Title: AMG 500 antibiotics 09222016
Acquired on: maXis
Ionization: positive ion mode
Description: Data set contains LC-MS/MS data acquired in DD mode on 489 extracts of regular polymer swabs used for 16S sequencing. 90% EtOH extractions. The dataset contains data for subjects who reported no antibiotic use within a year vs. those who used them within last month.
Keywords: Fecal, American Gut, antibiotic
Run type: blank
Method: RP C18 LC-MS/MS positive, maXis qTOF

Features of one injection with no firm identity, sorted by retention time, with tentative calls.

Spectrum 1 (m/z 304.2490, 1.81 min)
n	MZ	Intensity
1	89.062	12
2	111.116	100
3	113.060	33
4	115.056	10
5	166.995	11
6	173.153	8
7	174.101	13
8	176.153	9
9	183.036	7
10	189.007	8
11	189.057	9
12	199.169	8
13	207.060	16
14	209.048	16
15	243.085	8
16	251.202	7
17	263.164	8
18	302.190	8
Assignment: Ion formula probably C16H34NO4+. Confidence 0.86.
Candidates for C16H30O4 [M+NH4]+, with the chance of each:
- 2,2,4-Trimethyl-1,3-pentadienol diisobutyrate, CC(C)C(=O)OCC(C)(C)C(OC(=O)C(C)C)C(C)C 0.30
- 2,4,4-trimethylpentane-1,3-diyl bis(2-methylpropanoate), CC(C)C(=O)OCC(C)C(OC(=O)C(C)C)C(C)(C)C 0.06
- something else 0.64

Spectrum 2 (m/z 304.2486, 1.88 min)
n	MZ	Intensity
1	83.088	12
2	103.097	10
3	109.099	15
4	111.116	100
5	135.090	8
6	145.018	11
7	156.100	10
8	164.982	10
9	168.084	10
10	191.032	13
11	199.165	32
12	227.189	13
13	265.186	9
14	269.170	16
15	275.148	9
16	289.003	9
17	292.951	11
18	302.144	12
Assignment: Ion formula probably C16H34NO4+.

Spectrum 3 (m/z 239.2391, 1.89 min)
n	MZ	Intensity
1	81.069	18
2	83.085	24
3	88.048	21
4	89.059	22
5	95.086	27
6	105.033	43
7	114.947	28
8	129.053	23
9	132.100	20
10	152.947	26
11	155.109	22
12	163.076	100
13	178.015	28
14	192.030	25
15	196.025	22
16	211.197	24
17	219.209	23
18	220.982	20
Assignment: Fragments with one fitting formula: 95.086 C7H11+.

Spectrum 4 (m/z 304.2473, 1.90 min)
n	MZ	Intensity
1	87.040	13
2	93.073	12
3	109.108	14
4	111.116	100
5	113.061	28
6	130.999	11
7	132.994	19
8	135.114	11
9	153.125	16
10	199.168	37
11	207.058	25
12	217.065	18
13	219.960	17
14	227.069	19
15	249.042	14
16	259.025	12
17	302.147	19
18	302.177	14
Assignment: Ion formula probably C16H34NO4+. Much of the strong signal is not assigned to this ion.

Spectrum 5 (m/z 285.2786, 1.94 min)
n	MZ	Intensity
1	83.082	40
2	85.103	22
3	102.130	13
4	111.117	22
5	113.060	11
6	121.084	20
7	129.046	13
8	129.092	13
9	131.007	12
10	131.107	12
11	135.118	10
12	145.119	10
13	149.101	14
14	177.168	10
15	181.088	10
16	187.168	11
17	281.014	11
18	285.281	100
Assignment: Composition C18H37O2+; not identified further.

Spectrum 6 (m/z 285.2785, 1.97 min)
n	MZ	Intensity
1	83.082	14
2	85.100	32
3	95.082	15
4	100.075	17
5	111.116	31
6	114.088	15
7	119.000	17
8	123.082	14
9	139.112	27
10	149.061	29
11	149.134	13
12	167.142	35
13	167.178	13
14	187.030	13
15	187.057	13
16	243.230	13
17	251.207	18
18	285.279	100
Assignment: Ion formula probably C18H37O2+.

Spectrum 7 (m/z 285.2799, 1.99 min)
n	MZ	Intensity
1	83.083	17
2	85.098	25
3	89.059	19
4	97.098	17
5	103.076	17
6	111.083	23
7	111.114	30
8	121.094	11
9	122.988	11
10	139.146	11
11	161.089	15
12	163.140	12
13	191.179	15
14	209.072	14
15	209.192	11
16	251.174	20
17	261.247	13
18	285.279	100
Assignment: Ion formula probably C18H37O2+. Much of the strong signal is not assigned to this ion.

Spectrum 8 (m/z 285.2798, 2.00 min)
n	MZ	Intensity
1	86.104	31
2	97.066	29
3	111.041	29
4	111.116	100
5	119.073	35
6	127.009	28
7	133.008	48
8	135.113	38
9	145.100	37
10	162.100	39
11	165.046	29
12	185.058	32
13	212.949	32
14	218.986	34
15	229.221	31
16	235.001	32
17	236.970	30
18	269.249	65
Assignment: Fragments with one fitting formula: 111.116 C8H15+.

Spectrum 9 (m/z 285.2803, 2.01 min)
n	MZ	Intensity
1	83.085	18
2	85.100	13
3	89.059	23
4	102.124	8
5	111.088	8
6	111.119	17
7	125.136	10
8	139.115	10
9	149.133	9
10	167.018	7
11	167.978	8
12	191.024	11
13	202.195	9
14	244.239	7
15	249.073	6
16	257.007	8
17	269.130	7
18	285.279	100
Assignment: Composition C18H37O2+; not identified further. A better scan would help confirm this.

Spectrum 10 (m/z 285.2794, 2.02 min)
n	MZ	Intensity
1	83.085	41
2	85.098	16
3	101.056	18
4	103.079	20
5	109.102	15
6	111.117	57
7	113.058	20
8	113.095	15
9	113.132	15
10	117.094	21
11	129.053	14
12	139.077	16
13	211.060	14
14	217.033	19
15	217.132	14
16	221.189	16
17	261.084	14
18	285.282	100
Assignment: Fragments with one fitting formula: 113.132 C8H17+, 111.117 C8H15+, 83.085 C6H11+.

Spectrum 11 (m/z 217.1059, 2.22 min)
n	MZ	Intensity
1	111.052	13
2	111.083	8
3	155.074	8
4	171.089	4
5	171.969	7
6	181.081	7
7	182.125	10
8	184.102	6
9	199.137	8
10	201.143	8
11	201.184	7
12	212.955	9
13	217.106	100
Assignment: Ion formula probably C9H14N4NaO+. A better scan would help confirm this.

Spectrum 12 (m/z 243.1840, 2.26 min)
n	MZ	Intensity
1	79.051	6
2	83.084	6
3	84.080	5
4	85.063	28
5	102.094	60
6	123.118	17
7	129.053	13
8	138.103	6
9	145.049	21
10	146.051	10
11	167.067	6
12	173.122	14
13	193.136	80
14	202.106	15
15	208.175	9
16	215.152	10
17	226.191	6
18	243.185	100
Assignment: Precursor loses C2H4 to 215.152. Fragments with one fitting formula: 123.118 C9H15+, 84.080 C5H10N+.

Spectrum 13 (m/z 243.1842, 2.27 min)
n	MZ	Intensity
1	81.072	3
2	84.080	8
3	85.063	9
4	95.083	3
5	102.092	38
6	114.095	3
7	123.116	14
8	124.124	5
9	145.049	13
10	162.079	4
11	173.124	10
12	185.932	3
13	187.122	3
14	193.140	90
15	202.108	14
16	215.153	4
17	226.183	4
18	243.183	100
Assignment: Fragments with one fitting formula: 123.116 C9H15+, 84.080 C5H10N+.

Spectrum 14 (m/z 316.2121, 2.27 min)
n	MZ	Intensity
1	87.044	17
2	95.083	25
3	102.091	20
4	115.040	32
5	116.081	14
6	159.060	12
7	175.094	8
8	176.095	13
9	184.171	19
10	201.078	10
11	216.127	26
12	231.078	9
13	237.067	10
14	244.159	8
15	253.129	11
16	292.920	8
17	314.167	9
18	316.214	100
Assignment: Precursor loses C5H8O4 to 184.171. Fragments with one fitting formula: 87.044 C4H7O2+.

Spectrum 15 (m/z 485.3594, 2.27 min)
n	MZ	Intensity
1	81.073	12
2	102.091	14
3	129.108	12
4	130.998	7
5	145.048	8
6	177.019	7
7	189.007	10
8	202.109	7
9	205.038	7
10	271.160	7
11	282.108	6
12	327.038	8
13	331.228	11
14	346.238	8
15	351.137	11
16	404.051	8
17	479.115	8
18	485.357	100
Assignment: Ion formula probably C26H49N2O6+. A better scan would help confirm this.

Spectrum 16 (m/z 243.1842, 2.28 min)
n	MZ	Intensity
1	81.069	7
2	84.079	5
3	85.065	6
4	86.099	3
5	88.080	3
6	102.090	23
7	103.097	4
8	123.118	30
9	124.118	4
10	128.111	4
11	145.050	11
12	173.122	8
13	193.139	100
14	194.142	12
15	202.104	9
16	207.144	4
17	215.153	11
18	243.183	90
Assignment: Precursor loses C2H4 to 215.153. Fragments with one fitting formula: 123.118 C9H15+, 81.069 C6H9+.

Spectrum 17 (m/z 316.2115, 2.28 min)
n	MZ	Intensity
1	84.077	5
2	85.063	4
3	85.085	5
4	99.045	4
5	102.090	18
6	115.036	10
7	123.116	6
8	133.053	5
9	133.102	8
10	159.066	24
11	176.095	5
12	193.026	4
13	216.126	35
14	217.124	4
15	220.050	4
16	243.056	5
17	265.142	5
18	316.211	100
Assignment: Likely formula C16H29NO5 ([M+H]+, ion C16H30NO5+).

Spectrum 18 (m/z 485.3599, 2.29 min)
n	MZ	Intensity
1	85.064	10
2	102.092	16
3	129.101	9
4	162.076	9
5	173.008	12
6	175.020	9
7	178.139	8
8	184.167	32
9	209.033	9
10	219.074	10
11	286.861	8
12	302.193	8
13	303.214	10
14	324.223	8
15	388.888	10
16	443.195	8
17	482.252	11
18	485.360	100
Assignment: Ion formula probably C26H49N2O6+. A better scan would help confirm this.

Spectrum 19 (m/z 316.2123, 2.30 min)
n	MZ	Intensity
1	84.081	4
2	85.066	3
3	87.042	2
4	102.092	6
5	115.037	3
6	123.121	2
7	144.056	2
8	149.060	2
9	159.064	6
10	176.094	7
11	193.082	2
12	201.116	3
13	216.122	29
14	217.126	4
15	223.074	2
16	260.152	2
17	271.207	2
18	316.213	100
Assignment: Likely formula C16H29NO5 ([M+H]+, ion C16H30NO5+). A better scan would help confirm this. Confidence 0.70.
Candidates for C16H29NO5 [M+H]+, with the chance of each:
- COC(=O)CCC(=O)OCCN1C(C)(C)CC(O)CC1(C)C 0.24
- C=C(CC(=O)OC)OOCCN1C(C)(C)CC(O)CC1(C)C 0.14
- something else 0.62

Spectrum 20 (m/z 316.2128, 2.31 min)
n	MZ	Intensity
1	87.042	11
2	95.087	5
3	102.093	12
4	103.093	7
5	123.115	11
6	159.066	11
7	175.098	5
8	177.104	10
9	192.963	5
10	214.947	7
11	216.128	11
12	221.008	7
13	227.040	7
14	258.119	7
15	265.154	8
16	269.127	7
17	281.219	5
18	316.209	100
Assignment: Ion formula probably C16H30NO5+. A better scan would help confirm this.

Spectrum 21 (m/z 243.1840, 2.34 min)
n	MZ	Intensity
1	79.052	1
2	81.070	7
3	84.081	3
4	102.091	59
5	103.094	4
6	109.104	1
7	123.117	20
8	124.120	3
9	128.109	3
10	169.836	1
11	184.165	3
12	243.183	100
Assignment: Fragments with one fitting formula: 123.117 C9H15+, 84.081 C5H10N+, 81.070 C6H9+.

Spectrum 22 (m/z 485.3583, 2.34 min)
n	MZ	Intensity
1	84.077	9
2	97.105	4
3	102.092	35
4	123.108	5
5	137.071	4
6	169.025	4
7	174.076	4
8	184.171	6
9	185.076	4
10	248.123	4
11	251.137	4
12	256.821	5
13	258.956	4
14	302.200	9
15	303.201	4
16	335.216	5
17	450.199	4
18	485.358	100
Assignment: Ion formula probably C26H49N2O6+. Confidence 0.84.
Candidates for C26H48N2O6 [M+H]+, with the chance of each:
- CC(O)N1C(C)(C)CC(OC(=O)CCC(=O)OC2CC(C)(C)N(C(C)O)C(C)(C)C2)CC1(C)C 0.19
- CC1(C)CC(OC(=O)CCC(=O)OC2CC(C)(C)N(CCO)C(C)(C)C2)CC(C)(C)N1CCO 0.18
- CCON1C(C)(C)CC(OC(=O)CCC(=O)OC2CC(C)(C)N(OCC)C(C)(C)C2)CC1(C)C 0.14
- CCCCCCCCCCCC(=O)NCCCCC(NC(=O)CCCCCCC(=O)O)C(=O)O 0.04
- something else 0.45

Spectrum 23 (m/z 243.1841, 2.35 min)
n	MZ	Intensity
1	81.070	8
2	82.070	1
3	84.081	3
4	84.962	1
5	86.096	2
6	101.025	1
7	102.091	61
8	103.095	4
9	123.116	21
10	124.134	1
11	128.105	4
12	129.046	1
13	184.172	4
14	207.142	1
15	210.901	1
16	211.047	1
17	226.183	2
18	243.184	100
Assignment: Fragments with one fitting formula: 123.116 C9H15+, 84.081 C5H10N+, 81.070 C6H9+.

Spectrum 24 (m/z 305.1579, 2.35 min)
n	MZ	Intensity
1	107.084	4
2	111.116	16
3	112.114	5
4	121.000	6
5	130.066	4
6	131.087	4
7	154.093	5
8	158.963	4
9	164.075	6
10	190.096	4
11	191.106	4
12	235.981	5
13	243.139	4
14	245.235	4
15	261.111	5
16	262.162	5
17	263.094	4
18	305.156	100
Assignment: Ion formula probably C12H26NaO7+. Another ion of the same compound would help confirm this.

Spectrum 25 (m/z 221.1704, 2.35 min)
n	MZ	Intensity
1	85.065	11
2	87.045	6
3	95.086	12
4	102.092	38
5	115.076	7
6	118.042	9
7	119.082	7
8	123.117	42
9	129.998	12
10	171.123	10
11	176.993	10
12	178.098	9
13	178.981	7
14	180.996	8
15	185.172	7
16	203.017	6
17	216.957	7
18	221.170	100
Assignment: Unassigned.
